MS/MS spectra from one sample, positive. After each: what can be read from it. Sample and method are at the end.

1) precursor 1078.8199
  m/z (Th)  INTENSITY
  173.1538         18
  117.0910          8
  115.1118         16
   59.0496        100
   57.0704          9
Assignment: Small ions: 59.0496 C3H7O+, 57.0704 C4H9+. Elutes at 6.1 min.

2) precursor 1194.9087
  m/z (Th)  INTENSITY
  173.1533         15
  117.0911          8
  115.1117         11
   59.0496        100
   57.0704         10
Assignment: Small ions: 59.0496 C3H7O+, 57.0704 C4H9+. Elutes at 6.3 min.

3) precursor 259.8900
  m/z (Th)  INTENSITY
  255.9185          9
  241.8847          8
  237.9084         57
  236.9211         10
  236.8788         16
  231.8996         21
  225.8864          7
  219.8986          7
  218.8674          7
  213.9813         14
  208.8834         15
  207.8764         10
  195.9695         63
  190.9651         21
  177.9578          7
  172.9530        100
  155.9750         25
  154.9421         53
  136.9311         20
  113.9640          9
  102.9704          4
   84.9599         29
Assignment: Reads as inorganic or metal-containing ion. Elutes at 7.8 min.

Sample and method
Source: Rattus norvegicus
Mass spectrometer: Q Exactive
Preparation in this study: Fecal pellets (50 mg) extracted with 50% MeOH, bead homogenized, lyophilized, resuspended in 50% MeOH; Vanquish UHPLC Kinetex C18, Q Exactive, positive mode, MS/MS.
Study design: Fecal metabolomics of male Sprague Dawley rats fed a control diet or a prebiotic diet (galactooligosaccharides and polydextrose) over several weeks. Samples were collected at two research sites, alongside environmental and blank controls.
This injection: material: feces
Study: ONR RatStudy
Keywords: Sleep Deprivation
